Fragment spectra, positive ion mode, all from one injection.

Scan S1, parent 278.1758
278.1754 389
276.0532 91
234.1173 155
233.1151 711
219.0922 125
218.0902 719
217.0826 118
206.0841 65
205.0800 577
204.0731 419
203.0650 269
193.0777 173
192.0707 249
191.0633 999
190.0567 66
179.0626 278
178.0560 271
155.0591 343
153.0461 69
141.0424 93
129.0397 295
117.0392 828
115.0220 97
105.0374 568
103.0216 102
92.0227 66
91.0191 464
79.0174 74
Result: Small ions: 79.0174 C5H3O+. RT = 3.8 min

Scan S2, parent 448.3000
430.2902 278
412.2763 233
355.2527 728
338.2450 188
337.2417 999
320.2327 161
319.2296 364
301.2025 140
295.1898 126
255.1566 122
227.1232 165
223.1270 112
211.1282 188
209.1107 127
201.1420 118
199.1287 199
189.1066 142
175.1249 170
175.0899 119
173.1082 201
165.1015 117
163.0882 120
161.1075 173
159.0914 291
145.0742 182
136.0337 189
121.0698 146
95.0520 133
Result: Small ions: 161.1075 C10H13N2+, 159.0914 C10H11N2+. RT = 4.1 min

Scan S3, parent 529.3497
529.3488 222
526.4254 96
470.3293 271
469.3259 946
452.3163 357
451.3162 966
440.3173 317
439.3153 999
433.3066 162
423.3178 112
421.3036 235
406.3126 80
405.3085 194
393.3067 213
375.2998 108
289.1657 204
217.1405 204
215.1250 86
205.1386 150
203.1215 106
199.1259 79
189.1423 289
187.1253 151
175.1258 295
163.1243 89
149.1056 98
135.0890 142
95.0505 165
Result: No confident match or formula. RT = 5.3 min

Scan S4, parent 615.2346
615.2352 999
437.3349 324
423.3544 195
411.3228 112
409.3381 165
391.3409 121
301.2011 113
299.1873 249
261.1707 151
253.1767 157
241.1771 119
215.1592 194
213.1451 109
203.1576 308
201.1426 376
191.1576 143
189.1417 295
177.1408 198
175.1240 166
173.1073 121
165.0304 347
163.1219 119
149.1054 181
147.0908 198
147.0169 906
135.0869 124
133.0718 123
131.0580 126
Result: Small ions: 173.1073 C11H13N2+. RT = 5.7 min

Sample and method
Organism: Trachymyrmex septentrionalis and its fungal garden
Mass spectrometer: impact HD
Latitude and longitude as deposited: 34.59 N, 78.45 W
Extract: dichloromethane:methanol 2:1
Material: fungus garden
Title: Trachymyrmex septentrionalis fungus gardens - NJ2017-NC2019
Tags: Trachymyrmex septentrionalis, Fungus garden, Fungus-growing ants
